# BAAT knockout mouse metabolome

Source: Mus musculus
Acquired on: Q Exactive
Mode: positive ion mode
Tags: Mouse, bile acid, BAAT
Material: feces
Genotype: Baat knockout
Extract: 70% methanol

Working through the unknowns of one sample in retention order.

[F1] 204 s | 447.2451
strong, >50%:
70.0651 [C4H8N+] / 84.0443 [C4H6NO+] / 86.0963 [C5H12N+] / 98.0600 [C5H8NO+] / 116.0706 [C5H10NO2+] / 211.1439 [C11H19N2O2+] / 229.1545 [C11H21N2O3+]
medium, 15-50%:
56.0497 [C3H6N+] / 72.0807 [C4H10N+] / 84.0807 [C5H10N+] / 120.0654 [C4H10NO3+] / 129.0658 [C5H9N2O2+] / 130.0498 [C5H8NO3+] / 152.1070 [C9H14NO+] / 173.0921 [C7H13N2O3+] / 184.1331 [C10H18NO2+] / 191.1024 [C7H15N2O4+] / 197.1282 [C10H17N2O2+] / 239.1388 [C12H19N2O3+] / 257.1494 [C12H21N2O4+] / 310.1754 [C15H24N3O4+] / 429.2346 [C19H33N4O7+ (loss of H2O)]
weak, <15%:
74.0600 [C3H8NO+] / 102.0550 [C4H8NO2+] / 129.1023 [C6H13N2O+] / 141.0662 [C6H9N2O2+] / 217.1181 [C9H17N2O4+] / 328.1859 [C15H26N3O5+]
Identity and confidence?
Best ion formula, uncertain: C19H35N4O8+.

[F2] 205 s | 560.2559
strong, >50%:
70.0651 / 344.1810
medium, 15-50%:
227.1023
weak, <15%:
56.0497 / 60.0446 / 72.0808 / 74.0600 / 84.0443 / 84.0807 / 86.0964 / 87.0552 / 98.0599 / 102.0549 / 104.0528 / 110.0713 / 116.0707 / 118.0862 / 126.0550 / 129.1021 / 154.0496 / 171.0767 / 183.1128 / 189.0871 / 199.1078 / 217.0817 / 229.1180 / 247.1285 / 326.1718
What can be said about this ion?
By mass alone: 129.1021 C6H13N2O+, 126.0550 C6H8NO2+, 102.0549 C4H8NO2+, 86.0964 C5H12N+, 84.0807 C5H10N+, 84.0443 C4H6NO+, 72.0808 C4H10N+, 70.0651 C4H8N+. Often a marker: 70.0651 (proline immonium); isomers are possible. Ranked ion formulas (unconfirmed): C23H38N5O11+ (score 0.15, explains 100%).

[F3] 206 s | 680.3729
strong, >50%:
70.0651 [C4H8N+]
medium, 15-50%:
86.0963 [C5H12N+] / 110.0712 [C5H8N3+] / 156.0767 [C6H10N3O2+] / 680.3769 [C30H50N9O9+ precursor]
weak, <15%:
72.0807 [C4H10N+] / 83.0605 / 84.0442 [C4H6NO+] / 84.0808 [C5H10N+] / 101.0711 / 102.0552 / 120.0813 / 127.0866 [C6H11N2O+] / 129.1024 [C6H13N2O+] / 132.0812 / 143.0819 / 155.0816 [C7H11N2O2+] / 157.0967 [C7H13N2O2+] / 159.0919 [C10H11N2+] / 167.0815 [C8H11N2O2+] / 185.0911 [C8H13N2O3+] / 197.1293 / 224.1021 [C10H14N3O3+] / 255.1452 [C11H19N4O3+] / 295.1408 / 408.2220 [C18H34NO9+] / 507.2953 / 525.3016
Annotation?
Best ion formula, uncertain: C30H50N9O9+.

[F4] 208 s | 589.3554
strong, >50%:
84.0807 [C5H10N+] / 589.3544 [C26H49N6O9+ precursor]
medium, 15-50%:
70.0651 [C4H8N+] / 86.0963 [C5H12N+] / 129.1022 [C6H13N2O+]
weak, <15%:
56.0496 [C3H6N+] / 72.0807 [C4H10N+] / 74.0599 / 84.0443 [C4H6NO+] / 98.0599 [C5H8NO+] / 101.1074 [C5H13N2+] / 102.0549 / 110.0712 [C5H8N3+] / 116.0706 [C5H10NO2+] / 120.0809 [C8H10N+] / 134.0812 [C5H12NO3+] / 144.0653 / 155.1178 [C8H15N2O+] / 187.1077 / 197.1647 / 205.0972 / 211.1435 / 229.1547 [C11H21N2O3+] / 254.1495 [C12H20N3O3+] / 367.2340 / 385.2428 [C17H37O9+] / 456.2812 [C21H38N5O6+] / 571.3464 [C26H47N6O8+ (loss of H2O)]
What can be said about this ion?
Best ion formula, uncertain: C26H49N6O9+.

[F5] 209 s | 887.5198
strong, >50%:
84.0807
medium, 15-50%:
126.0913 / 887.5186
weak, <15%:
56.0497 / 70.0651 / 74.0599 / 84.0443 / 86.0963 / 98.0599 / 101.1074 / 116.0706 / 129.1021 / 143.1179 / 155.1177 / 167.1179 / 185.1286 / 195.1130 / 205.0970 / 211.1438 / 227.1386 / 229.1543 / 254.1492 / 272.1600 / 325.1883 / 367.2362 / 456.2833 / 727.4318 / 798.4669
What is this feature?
By mass alone: 129.1021 C6H13N2O+, 126.0913 C7H12NO+, 86.0963 C5H12N+, 84.0807 C5H10N+, 70.0651 C4H8N+. Often a marker: 84.0807 (lysine or pipecolate immonium); isomers are possible.

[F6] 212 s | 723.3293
strong, >50%:
70.0651 [C4H8N+]
medium, 15-50%:
84.0807 [C5H10N+] / 86.0963 [C5H12N+] / 120.0807 [C8H10N+] / 244.1288 [C10H18N3O4+]
weak, <15%:
56.0498 / 60.0448 [C2H6NO+] / 72.0810 [C4H10N+] / 74.0603 [C3H8NO+] / 84.0444 [C4H6NO+] / 85.0839 / 87.0556 [C3H7N2O+] / 102.0553 / 110.0713 [C5H8N3+] / 116.0710 / 127.0866 [C6H11N2O+] / 129.1019 [C6H13N2O+] / 136.0758 / 155.0815 [C7H11N2O2+] / 162.0921 [C10H12NO+] / 171.0768 / 202.0831 / 207.1132 [C11H15N2O2+] / 212.1027 / 301.1493 [C11H25O9+] / 388.1824 / 462.1970 / 489.2302 [C19H33N6O9+]
Best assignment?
Best ion formula, uncertain: C31H47N8O12+.
Ranked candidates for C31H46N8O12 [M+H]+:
  11% CC(NC(=O)CNC(=O)C1CCCN1C(=O)CNC(=O)C(CO)NC(=O)C(NC(=O)C(Cc1ccccc1)NC(=O)C(N)CO)C(C)O)C(=O)O (in silico)
  89% not listed

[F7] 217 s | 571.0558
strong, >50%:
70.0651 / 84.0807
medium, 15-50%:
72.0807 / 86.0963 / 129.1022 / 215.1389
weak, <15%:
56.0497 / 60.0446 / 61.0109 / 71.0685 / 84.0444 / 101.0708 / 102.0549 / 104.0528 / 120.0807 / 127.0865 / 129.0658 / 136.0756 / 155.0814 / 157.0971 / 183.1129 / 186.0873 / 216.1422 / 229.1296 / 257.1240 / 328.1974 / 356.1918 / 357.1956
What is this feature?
By mass alone: 157.0971 C7H13N2O2+, 155.0814 C7H11N2O2+, 136.0756 C8H10NO+, 129.1022 C6H13N2O+, 129.0658 C5H9N2O2+, 120.0807 C8H10N+, 102.0549 C4H8NO2+, 101.0708 C4H9N2O+, 86.0963 C5H12N+, 84.0807 C5H10N+, 84.0444 C4H6NO+, 72.0807 C4H10N+, 70.0651 C4H8N+, 56.0497 C3H6N+. Often a marker: 86.0963 (leucine or isoleucine immonium), 84.0807 (lysine or pipecolate immonium), 70.0651 (proline immonium); isomers are possible.

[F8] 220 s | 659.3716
strong, >50%:
70.0651 [C4H8N+] / 659.3715 [C28H51N8O10+ precursor]
medium, 15-50%:
72.0808 [C4H10N+] / 84.0808 [C5H10N+] / 86.0963 [C5H12N+] / 112.0869 [C5H10N3+] / 129.1021 [C6H13N2O+] / 225.1711 [C11H21N4O+]
weak, <15%:
55.0544 / 56.0497 / 60.0558 / 84.0443 [C4H6NO+] / 98.0600 / 101.0709 / 102.0550 [C4H8NO2+] / 110.0714 / 115.0866 [C5H11N2O+] / 116.0705 [C5H10NO2+] / 129.0658 / 132.1019 / 136.0757 / 140.0819 [C6H10N3O+] / 183.1489 [C10H19N2O+] / 210.1603 / 215.1379 / 253.1658 / 546.2873 / 642.3464
What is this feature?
Best ion formula, uncertain: C28H51N8O10+.

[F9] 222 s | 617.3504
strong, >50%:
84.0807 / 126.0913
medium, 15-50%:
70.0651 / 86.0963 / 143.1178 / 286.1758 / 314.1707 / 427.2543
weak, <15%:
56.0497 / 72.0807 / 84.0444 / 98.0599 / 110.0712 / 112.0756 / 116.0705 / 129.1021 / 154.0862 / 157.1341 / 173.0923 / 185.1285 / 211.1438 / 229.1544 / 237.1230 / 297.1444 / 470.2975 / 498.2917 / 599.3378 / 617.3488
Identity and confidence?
Ranked ion formulas (unconfirmed): C27H49N6O10+ (score 0.85, explains 98%). If right, neutral C27H48N6O10, [M+H]+. If C27H49N6O10+: fragment formulas: 498.2917 C23H40N5O7+, 314.1707 C14H24N3O5+, 286.1758 C13H24N3O4+, 143.1178 C7H15N2O+, 126.0913 C7H12NO+, 116.0705 C5H10NO2+, 86.0963 C5H12N+, 84.0807 C5H10N+, 84.0444 C4H6NO+, 72.0807 C4H10N+, 70.0651 C4H8N+.

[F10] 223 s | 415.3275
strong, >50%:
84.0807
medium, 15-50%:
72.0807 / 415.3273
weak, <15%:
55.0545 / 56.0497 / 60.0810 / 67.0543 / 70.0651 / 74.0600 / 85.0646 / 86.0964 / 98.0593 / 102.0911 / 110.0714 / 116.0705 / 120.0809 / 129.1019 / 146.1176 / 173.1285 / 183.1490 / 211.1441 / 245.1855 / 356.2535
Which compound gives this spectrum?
Ranked ion formulas (unconfirmed): C21H43N4O4+ (score 0.60, explains 100%). If right, neutral C21H42N4O4, [M+H]+. If C21H43N4O4+: peaks explained: 356.2535 C18H34N3O4+, 211.1441 C11H19N2O2+, 183.1490 C10H19N2O+, 110.0714 C5H8N3+, 102.0911 C5H12NO+, 86.0964 C5H12N+, 85.0646 C5H9O+, 84.0807 C5H10N+, 72.0807 C4H10N+, 70.0651 C4H8N+.

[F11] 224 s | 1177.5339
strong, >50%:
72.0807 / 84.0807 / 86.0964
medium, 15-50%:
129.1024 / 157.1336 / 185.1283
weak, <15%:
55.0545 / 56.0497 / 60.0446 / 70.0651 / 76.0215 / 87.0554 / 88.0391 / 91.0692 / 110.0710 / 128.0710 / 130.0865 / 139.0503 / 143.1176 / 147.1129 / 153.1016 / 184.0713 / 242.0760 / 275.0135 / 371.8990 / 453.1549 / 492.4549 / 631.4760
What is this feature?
By mass alone: 157.1336 C8H17N2O+, 147.1129 C6H15N2O2+, 143.1176 C7H15N2O+, 130.0865 C6H12NO2+, 129.1024 C6H13N2O+, 88.0391 C3H6NO2+, 87.0554 C3H7N2O+, 86.0964 C5H12N+, 84.0807 C5H10N+, 72.0807 C4H10N+, 70.0651 C4H8N+, 60.0446 C2H6NO+, 56.0497 C3H6N+, 55.0545 C4H7+. Often a marker: 84.0807 (lysine or pipecolate immonium); isomers are possible.

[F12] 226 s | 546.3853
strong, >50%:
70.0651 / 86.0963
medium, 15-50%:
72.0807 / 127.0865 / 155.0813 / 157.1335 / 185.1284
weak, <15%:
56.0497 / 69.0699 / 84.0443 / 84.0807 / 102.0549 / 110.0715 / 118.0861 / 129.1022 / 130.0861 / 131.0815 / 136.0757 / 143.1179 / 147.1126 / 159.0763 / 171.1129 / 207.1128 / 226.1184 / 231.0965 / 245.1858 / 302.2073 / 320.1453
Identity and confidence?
By mass alone: 171.1129 C8H15N2O2+, 157.1335 C8H17N2O+, 155.0813 C7H11N2O2+, 143.1179 C7H15N2O+, 136.0757 C8H10NO+, 129.1022 C6H13N2O+, 127.0865 C6H11N2O+, 102.0549 C4H8NO2+, 86.0963 C5H12N+, 84.0807 C5H10N+, 84.0443 C4H6NO+, 72.0807 C4H10N+, 70.0651 C4H8N+. Often a marker: 86.0963 (leucine or isoleucine immonium), 70.0651 (proline immonium); isomers are possible.

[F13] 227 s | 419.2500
strong, >50%:
72.0807 [C4H10N+]
medium, 15-50%:
86.0963 [C5H12N+] / 116.0705 [C5H10NO2+] / 231.1702 [C11H23N2O3+] / 270.1444 [C12H20N3O4+]
weak, <15%:
55.0545 [C4H7+] / 56.0497 / 57.0701 / 60.0445 [C2H6NO+] / 70.0652 [C4H8N+] / 71.0856 [C5H11+] / 74.0600 [C3H8NO+] / 84.0807 / 98.0599 [C5H8NO+] / 110.0713 / 120.0809 / 129.1021 / 132.1021 / 143.0814 [C6H11N2O2+] / 149.0233 [C8H5O3+] / 161.0921 [C6H13N2O3+] / 171.0762 [C7H11N2O3+] / 173.1284 [C8H17N2O2+] / 189.0871 [C7H13N2O4+] / 201.1230 / 242.1497 / 288.1549 [C12H22N3O5+] / 401.2395
What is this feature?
C18H35N4O7+; most likely C18H34N4O7 as [M+H]+. No structure assigned. A better scan would help confirm this.

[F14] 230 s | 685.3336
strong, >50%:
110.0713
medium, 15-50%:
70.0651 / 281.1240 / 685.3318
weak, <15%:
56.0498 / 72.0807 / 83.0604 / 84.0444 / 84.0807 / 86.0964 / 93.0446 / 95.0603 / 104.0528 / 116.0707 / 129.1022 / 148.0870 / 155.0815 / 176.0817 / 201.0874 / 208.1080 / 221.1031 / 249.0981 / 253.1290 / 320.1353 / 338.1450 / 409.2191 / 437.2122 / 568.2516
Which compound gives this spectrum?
By mass alone: 148.0870 C8H10N3+, 129.1022 C6H13N2O+, 116.0707 C5H10NO2+, 110.0713 C5H8N3+, 95.0603 C5H7N2+, 93.0446 C5H5N2+, 86.0964 C5H12N+, 84.0807 C5H10N+, 84.0444 C4H6NO+, 83.0604 C4H7N2+, 72.0807 C4H10N+, 70.0651 C4H8N+, 56.0498 C3H6N+. Often a marker: 110.0713 (histidine immonium), 70.0651 (proline immonium); isomers are possible. Ranked ion formulas (unconfirmed): C37H45N6O7+ (score 0.33, explains 97%).

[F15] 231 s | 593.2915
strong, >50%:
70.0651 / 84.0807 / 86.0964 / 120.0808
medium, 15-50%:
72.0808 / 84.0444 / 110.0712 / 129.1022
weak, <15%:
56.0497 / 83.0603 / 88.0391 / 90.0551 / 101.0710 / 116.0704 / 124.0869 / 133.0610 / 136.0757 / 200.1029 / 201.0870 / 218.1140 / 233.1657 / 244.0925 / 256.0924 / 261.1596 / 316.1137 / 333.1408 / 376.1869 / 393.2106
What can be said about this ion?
By mass alone: 136.0757 C8H10NO+, 129.1022 C6H13N2O+, 124.0869 C6H10N3+, 120.0808 C8H10N+, 116.0704 C5H10NO2+, 110.0712 C5H8N3+, 101.0710 C4H9N2O+, 90.0551 C3H8NO2+, 88.0391 C3H6NO2+, 86.0964 C5H12N+, 84.0807 C5H10N+, 84.0444 C4H6NO+, 83.0603 C4H7N2+, 72.0808 C4H10N+, 70.0651 C4H8N+, 56.0497 C3H6N+. Often a marker: 120.0808 (phenylalanine immonium), 110.0712 (histidine immonium), 86.0964 (leucine or isoleucine immonium); isomers are possible.

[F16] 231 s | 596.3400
strong, >50%:
110.0712 [C5H8N3+]
medium, 15-50%:
86.0963 [C5H12N+] / 178.1337 [C10H16N3+] / 223.1550 [C11H19N4O+] / 251.1499 [C12H19N4O2+] / 596.3399 [C27H46N7O8+ precursor]
weak, <15%:
56.0496 / 70.0651 [C4H8N+] / 72.0808 / 83.0603 [C4H7N2+] / 84.0443 [C4H6NO+] / 84.0807 [C5H10N+] / 93.0447 [C5H5N2+] / 95.0603 [C5H7N2+] / 116.0706 / 120.0808 / 129.1021 / 138.0662 [C6H8N3O+] / 197.1286 / 206.1285 / 229.1545 [C11H21N2O3+] / 233.1399 / 257.1498 / 376.1971 / 394.2077 [C18H28N5O5+] / 479.2974 / 507.2923 [C24H39N6O6+ (loss of C3H7NO2)] / 578.3320
Identity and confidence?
C27H46N7O8+; most likely C27H45N7O8 as [M+H]+. No structure assigned.

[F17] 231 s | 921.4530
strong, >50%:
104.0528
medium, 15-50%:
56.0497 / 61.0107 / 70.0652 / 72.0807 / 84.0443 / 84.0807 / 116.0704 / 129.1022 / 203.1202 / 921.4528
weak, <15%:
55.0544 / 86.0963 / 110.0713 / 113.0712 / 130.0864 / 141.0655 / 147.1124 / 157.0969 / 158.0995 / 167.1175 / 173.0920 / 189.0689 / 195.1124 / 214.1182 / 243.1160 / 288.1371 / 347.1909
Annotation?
By mass alone: 173.0920 C7H13N2O3+, 167.1175 C9H15N2O+, 157.0969 C7H13N2O2+, 147.1124 C6H15N2O2+, 141.0655 C6H9N2O2+, 130.0864 C6H12NO2+, 129.1022 C6H13N2O+, 116.0704 C5H10NO2+, 113.0712 C5H9N2O+, 110.0713 C5H8N3+, 86.0963 C5H12N+, 84.0807 C5H10N+, 84.0443 C4H6NO+, 72.0807 C4H10N+, 70.0652 C4H8N+, 56.0497 C3H6N+, 55.0544 C4H7+. Often a marker: 84.0807 (lysine or pipecolate immonium), 84.0443 (glutamate or glutamine fragment), 70.0652 (proline immonium); isomers are possible.

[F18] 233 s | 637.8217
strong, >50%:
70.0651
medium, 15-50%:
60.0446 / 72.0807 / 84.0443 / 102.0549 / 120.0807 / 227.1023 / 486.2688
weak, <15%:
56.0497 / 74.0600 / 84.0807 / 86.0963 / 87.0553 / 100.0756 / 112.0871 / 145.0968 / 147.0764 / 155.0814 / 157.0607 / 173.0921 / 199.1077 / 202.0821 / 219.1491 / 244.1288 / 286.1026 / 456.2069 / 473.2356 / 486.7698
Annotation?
By mass alone: 157.0607 C6H9N2O3+, 155.0814 C7H11N2O2+, 147.0764 C5H11N2O3+, 145.0968 C6H13N2O2+, 120.0807 C8H10N+, 112.0871 C5H10N3+, 102.0549 C4H8NO2+, 100.0756 C5H10NO+, 87.0553 C3H7N2O+, 86.0963 C5H12N+, 84.0807 C5H10N+, 84.0443 C4H6NO+, 74.0600 C3H8NO+, 72.0807 C4H10N+, 70.0651 C4H8N+, 60.0446 C2H6NO+, 56.0497 C3H6N+. Often a marker: 120.0807 (phenylalanine immonium), 84.0443 (glutamate or glutamine fragment), 70.0651 (proline immonium); isomers are possible.

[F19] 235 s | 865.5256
strong, >50%:
70.0651 [C4H8N+] / 110.0712 [C5H8N3+]
medium, 15-50%:
86.0963 [C5H12N+] / 178.1336 [C10H16N3+] / 223.1552 [C11H19N4O+] / 251.1495 / 376.1972 / 865.5269 [C38H73N8O14+ precursor]
weak, <15%:
56.0497 [C3H6N+] / 60.0559 / 72.0807 [C4H10N+] / 83.0603 [C4H7N2+] / 84.0445 [C4H6NO+] / 84.0807 [C5H10N+] / 93.0449 [C5H5N2+] / 95.0604 [C5H7N2+] / 102.0551 [C4H8NO2+] / 104.0527 / 116.0705 [C5H10NO2+] / 129.1022 [C6H13N2O+] / 138.0664 [C6H8N3O+] / 157.1340 / 169.1336 / 175.1187 [C6H15N4O2+] / 206.1304 / 217.1188 / 229.1543 [C11H21N2O3+] / 257.1490 [C12H21N2O4+]
What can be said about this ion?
Best ion formula, uncertain: C38H73N8O14+. This ion alone may not settle the call.
